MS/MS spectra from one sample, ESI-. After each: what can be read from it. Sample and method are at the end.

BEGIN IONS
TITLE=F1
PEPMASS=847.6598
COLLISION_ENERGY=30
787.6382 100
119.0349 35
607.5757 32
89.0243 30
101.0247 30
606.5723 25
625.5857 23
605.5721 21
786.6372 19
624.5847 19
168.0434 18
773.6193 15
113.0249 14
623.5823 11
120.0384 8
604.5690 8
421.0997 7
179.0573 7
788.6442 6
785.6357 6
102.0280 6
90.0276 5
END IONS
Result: Losses from the precursor: C2H4O2 to 787.6382. No formula scored well. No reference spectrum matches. The spectrum may be mixed. Eluted at 16.1 min.

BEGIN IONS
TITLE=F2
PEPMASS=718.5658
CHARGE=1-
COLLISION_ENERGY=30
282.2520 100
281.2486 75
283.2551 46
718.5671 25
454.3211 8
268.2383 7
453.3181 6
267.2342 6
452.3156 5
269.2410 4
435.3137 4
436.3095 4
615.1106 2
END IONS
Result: Composition C40H79NO7P-; not identified further. What was isolated is the M+2 isotope of that ion. Eluted at 16.1 min.

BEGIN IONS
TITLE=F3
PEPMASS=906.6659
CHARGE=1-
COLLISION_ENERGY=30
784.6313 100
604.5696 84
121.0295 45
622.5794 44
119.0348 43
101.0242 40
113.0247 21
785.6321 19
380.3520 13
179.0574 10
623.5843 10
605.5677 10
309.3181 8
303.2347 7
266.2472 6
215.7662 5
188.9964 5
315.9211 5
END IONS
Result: Tentative composition C52H92NO11-. Eluted at 16.1 min.
Fragment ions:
  101.0242: C4H5O3-
  113.0247: C5H5O3-
  119.0348: C4H7O4-
  121.0295: C7H5O2-
  605.5677: C43H73O-
  622.5794: C39H76NO4-
  784.6313: C45H86NO9-

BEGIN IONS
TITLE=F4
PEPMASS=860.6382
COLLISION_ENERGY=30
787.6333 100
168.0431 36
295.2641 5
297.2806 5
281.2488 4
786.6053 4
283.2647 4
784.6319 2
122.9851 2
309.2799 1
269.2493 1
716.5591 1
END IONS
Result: Tentative composition C47H91NO10P-. Eluted at 16.1 min.

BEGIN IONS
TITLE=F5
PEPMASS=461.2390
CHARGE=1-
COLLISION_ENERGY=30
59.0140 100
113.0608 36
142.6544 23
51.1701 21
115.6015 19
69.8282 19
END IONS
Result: Composition C22H37O10-; not identified further. Eluted at 16.1 min.
Fragment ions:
  59.0140: C2H3O2-
  113.0608: C6H9O2-

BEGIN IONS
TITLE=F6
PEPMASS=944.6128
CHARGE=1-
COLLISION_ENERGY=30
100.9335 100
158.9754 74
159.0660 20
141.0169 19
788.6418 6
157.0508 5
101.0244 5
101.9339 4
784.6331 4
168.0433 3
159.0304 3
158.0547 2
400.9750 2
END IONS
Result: No formula scored well. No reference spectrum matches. Eluted at 16.1 min.

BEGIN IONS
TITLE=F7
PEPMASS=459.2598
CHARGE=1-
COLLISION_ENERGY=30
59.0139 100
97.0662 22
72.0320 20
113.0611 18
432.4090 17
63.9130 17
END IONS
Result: Tentative composition C23H39O9-. The spectrum may be mixed. Eluted at 16.1 min.
Fragment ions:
  59.0139: C2H3O2-
  97.0662: C6H9O-
  113.0611: C6H9O2-

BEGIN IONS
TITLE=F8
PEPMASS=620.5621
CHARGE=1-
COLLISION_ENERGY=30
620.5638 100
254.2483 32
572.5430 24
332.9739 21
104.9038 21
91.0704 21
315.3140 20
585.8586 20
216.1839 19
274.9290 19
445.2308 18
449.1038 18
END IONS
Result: Tentative composition C39H74NO4-. A better scan would help confirm this. Eluted at 16.1 min.

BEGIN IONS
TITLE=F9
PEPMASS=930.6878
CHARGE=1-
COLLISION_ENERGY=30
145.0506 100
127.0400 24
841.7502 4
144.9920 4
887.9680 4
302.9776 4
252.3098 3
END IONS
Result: No formula scored well. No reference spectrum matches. Eluted at 16.1 min.

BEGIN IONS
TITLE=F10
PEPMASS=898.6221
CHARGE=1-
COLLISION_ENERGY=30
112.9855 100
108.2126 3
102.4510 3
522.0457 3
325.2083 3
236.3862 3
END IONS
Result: Probably HexCer 39:1;O3, C45H87NO9, as [M+CF3COO]-. This ion alone may not settle the call. Eluted at 16.1 min.
Fragment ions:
  112.9855: C2F3O2-

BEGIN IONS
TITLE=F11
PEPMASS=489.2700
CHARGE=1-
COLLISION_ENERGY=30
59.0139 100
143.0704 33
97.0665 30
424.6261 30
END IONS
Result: Tentative composition C24H41O10-. The spectrum may be mixed. Eluted at 16.1 min.
Fragment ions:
  59.0139: C2H3O2-
  97.0665: C6H9O-
  143.0704: C7H11O3-

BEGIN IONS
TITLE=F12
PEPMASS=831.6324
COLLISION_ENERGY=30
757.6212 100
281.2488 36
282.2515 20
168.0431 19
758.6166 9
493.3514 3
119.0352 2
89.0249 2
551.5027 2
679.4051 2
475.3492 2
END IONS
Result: Tentative composition C46H89NO9P-. What was isolated is the M+1 isotope of that ion. The spectrum may be mixed. Eluted at 16.1 min.

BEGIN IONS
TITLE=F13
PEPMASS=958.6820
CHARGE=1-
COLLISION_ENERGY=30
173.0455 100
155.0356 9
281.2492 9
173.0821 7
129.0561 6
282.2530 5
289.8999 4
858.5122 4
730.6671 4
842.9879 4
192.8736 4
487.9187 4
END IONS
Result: No formula scored well. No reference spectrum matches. Eluted at 16.1 min.

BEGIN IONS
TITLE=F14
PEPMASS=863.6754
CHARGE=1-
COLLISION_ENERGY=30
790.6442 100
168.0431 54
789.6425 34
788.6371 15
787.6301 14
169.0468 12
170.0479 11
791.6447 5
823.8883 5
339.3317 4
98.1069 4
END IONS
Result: Tentative composition C47H94N2O9P-. What was isolated is the M+2 isotope of that ion. Eluted at 16.1 min.

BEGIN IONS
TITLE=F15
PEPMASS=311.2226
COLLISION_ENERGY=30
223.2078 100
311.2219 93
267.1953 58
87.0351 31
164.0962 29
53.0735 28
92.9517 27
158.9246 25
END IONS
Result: Tentative composition C18H31O4-. The spectrum may be mixed. Eluted at 16.1 min.

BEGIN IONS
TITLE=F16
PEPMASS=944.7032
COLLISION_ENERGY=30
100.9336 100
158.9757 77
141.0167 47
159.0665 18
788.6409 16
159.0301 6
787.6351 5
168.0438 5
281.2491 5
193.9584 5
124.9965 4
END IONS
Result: No formula scored well. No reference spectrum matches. The spectrum may be mixed. Eluted at 16.2 min.

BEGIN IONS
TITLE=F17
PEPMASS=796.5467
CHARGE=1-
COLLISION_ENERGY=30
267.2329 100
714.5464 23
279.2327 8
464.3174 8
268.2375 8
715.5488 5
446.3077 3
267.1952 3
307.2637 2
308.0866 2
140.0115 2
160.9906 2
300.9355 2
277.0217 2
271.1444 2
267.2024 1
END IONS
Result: A weak lead: PE O-36:2, C41H80NO7P, [M-H+HCOONa]-. This ion alone may not settle the call. Eluted at 16.2 min.
Fragment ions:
  267.2329: C17H31O2-
  279.2327: C18H31O2-
  714.5464: C40H77NO7P- (C2H3NaO2 lost)

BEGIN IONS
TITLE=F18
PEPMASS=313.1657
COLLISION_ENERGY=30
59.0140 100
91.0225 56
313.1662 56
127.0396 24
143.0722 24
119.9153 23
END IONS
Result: No formula scored well. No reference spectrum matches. The spectrum may be mixed. Eluted at 16.2 min.

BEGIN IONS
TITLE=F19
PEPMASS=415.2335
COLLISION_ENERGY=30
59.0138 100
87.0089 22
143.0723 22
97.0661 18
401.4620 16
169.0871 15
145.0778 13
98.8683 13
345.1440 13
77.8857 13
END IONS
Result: Composition C21H35O8-; not identified further. A better scan would help confirm this. The spectrum may be mixed. Eluted at 16.2 min.
Fragment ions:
  59.0138: C2H3O2-
  87.0089: C3H3O3-
  97.0661: C6H9O-
  143.0723: C7H11O3-
  169.0871: C9H13O3-

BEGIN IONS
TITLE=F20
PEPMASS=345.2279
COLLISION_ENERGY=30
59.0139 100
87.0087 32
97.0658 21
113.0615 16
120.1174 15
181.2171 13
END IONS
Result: Tentative composition C18H33O6-. The spectrum may be mixed. Eluted at 16.2 min.
Fragment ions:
  59.0139: C2H3O2-
  87.0087: C3H3O3-
  97.0658: C6H9O-
  113.0615: C6H9O2-

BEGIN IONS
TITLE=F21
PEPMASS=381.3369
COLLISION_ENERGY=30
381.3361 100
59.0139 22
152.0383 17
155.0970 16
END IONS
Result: Composition C24H45O3-; not identified further. A better scan would help confirm this. The spectrum may be mixed. Eluted at 16.2 min.

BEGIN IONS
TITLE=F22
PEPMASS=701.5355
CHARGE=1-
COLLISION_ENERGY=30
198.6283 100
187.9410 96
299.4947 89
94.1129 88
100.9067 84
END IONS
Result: Tentative composition C43H73O7-. A better scan would help confirm this. Much of the strong signal is not assigned to this ion. Eluted at 16.2 min.

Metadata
Species: Caenorhabditis elegans
Instrument: Thermo Orbitrap ID-X Tribrid
Sample: genotype: osm-8(dr170) ptr-23(dr180) double mutant; method: negative mode lipidomics, C18; material: whole worms (day 1 adults); medium: NGM plates with OP50, 51 mM NaCl; time: day 1 adult; chromatography: Reversed phase; Thermo Accucore Vanquish C18+ UHPLC (100 x 2.1mm, 1.5um)
Dataset: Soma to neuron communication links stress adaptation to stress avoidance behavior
